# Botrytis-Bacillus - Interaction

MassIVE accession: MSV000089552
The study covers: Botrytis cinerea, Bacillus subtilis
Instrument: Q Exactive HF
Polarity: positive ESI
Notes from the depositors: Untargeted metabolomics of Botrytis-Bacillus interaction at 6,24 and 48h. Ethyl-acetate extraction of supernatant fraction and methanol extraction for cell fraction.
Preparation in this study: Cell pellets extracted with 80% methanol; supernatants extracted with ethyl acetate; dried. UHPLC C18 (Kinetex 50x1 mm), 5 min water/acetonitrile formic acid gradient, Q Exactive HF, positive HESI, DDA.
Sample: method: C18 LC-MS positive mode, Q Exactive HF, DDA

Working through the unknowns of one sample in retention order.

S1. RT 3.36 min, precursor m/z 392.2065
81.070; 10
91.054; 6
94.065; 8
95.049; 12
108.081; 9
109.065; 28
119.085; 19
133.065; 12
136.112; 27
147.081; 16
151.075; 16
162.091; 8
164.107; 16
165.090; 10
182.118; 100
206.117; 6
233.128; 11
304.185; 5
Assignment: Ion formula probably C21H30NO6+.
Assigned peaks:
81.070 C6H9+
91.054 C7H7+
94.065 C6H8N+
95.049 C6H7O+
108.081 C7H10N+
109.065 C7H9O+
119.085 C9H11+
133.065 C9H9O+
136.112 C9H14N+
147.081 C10H11O+
151.075 C9H11O2+
162.091 C10H12NO+
164.107 C10H14NO+
165.090 C10H13O2+
182.118 C10H16NO2+

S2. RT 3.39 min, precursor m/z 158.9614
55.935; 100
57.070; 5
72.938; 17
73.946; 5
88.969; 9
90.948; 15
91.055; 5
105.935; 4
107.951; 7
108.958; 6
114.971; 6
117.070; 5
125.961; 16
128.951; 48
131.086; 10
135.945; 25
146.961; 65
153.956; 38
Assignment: Likely inorganic or metal-containing ion.

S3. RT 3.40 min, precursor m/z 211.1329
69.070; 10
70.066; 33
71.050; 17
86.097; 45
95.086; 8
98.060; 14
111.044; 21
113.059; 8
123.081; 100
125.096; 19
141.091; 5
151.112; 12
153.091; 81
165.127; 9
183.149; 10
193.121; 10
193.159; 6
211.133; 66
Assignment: Losses from the precursor: C2H4O2 to 151.112. Low-mass fragments fit 125.096 C8H13O+, 123.081 C8H11O+, 111.044 C6H7O2+, 95.086 C7H11+, 86.097 C5H12N+, 71.050 C4H7O+, 69.070 C5H9+. Often a marker: 86.097 (leucine or isoleucine immonium); isomers are possible.

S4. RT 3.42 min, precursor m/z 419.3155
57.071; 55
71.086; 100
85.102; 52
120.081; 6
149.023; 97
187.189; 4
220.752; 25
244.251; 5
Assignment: C26H43O4+; most likely C26H42O4 as [M+H]+. No structure assigned. Class: Benzene and substituted derivatives.
Possible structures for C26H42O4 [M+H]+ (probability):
Diisononyl phthalate, CC(C)CCCCCCOC(=O)c1ccccc1C(=O)OCCCCCCC(C)C (30%)
Bis(3,5,5-trimethylhexyl) phthalate, CC(CCOC(=O)c1ccccc1C(=O)OCCC(C)CC(C)(C)C)CC(C)(C)C (5%)
bis(2,4-dimethylheptyl) benzene-1,2-dicarboxylate, CCCC(C)CC(C)COC(=O)c1ccccc1C(=O)OCC(C)CC(C)CCC (3%)
other (62%)
Assigned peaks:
57.071 C4H9+
71.086 C5H11+
85.102 C6H13+
149.023 C8H5O3+

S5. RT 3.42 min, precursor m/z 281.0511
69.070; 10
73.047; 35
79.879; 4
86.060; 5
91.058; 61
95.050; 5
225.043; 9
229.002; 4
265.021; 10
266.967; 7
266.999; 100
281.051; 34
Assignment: Likely siloxane background ion.

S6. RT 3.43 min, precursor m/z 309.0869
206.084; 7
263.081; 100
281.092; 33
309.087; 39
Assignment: Likely Flazin, O=C(O)c1cc2c([nH]c3ccccc32)c(-c2ccc(CO)o2)n1 (C17H12N2O4, [M+H]+).
Possible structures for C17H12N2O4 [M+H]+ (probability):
Flazin, O=C(O)c1cc2c([nH]c3ccccc32)c(-c2ccc(CO)o2)n1 (76%)
other (24%)
Assigned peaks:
263.081 C16H11N2O2+
281.092 C16H13N2O3+
309.087 C17H13N2O4+ (precursor)

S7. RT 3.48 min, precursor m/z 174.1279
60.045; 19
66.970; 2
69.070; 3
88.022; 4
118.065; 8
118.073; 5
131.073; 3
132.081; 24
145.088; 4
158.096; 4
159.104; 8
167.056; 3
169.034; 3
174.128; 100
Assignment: Likely 2,2,4-Trimethyl-1,2-dihydroquinoline, CC1=CC(C)(C)Nc2ccccc21 (C12H15N, [M+H]+). Class: Quinolines and derivatives.
Possible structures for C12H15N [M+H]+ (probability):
2,2,4-Trimethyl-1,2-dihydroquinoline, CC1=CC(C)(C)Nc2ccccc21 (81%)
other (19%)
Assigned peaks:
69.070 C5H9+
118.065 C8H8N+
131.073 C9H9N+•
132.081 C9H10N+
145.088 C10H11N+•
158.096 C11H12N+
159.104 C11H13N+•
174.128 C12H16N+ (precursor)

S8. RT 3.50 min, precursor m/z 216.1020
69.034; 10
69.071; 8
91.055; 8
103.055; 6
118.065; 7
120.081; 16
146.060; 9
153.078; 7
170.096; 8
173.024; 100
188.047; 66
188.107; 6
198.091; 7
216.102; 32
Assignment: Ion formula probably C13H14NO2+. Some main peaks are unassigned, so the spectrum may be mixed.

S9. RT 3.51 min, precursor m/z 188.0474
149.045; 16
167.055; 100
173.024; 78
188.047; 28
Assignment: Likely siloxane background ion.

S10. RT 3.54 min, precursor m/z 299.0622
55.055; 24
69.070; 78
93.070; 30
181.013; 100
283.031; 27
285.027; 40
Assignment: Low-mass fragments fit 93.070 C7H9+, 69.070 C5H9+, 55.055 C4H7+.

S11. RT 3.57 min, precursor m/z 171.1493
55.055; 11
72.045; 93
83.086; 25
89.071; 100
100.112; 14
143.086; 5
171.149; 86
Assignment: C9H19N2O+; most likely C9H18N2O as [M+H]+. No structure assigned.
Possible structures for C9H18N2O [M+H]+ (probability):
3-Cyclohexyl-1,1-dimethylurea, CN(C)C(=O)NC1CCCCC1 (28%)
other (72%)
Assigned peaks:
55.055 C4H7+
72.045 C3H6NO+
83.086 C6H11+
89.071 C3H9N2O+
100.112 C6H14N+
171.149 C9H19N2O+ (precursor)

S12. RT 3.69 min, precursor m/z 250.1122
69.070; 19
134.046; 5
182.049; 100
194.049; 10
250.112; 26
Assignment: [M+H]+ of C11H15N5S; best candidate, uncertain: N-(3-methylbut-2-enyl)-2-methylsulfanyl-7H-purin-6-amine, CSc1nc(NCC=C(C)C)c2[nH]cnc2n1.
Possible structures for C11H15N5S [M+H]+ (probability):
N-(3-methylbut-2-enyl)-2-methylsulfanyl-7H-purin-6-amine, CSc1nc(NCC=C(C)C)c2[nH]cnc2n1 (62%)
other (38%)
Assigned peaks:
69.070 C5H9+
134.046 C5H4N5+
182.049 C6H8N5S+
194.049 C7H8N5S+
250.112 C11H16N5S+ (precursor)

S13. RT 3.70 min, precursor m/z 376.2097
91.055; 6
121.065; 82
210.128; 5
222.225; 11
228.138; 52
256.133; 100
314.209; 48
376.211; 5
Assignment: Low-mass fragments fit 121.065 C8H9O+, 91.055 C7H7+. Formula candidates: C19H31NNaO5+, score 0.11.

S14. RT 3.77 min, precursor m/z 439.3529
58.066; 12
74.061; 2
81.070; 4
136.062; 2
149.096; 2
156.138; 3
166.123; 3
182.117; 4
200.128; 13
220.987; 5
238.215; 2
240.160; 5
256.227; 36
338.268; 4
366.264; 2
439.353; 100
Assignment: [M+H]+ of C25H46N2O4; best candidate, uncertain: CC1(C)CC2(CC(C)(C)N1)OC1(CCCCCCCCCCC1)N(CC(O)CO)C2=O. Class: Azaspirodecane derivatives.
Possible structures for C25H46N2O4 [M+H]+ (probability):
CC1(C)CC2(CC(C)(C)N1)OC1(CCCCCCCCCCC1)N(CC(O)CO)C2=O (62%)
other (38%)
Assigned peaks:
58.066 C3H8N+
74.061 C3H8NO+
81.070 C6H9+
149.096 C10H13O+
156.138 C9H18NO+
166.123 C10H16NO+
182.117 C10H16NO2+
200.128 C10H18NO3+
240.160 C13H22NO3+
256.227 C15H30NO2+
338.268 C20H36NO3+
366.264 C21H36NO4+
439.353 C25H47N2O4+ (precursor)

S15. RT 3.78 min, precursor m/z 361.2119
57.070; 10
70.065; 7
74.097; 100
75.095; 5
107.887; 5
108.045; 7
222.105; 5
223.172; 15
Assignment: Ion formula probably C20H29N2O4+.
Assigned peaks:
57.070 C4H9+
70.065 C4H8N+
74.097 C4H12N+
108.045 C6H6NO+
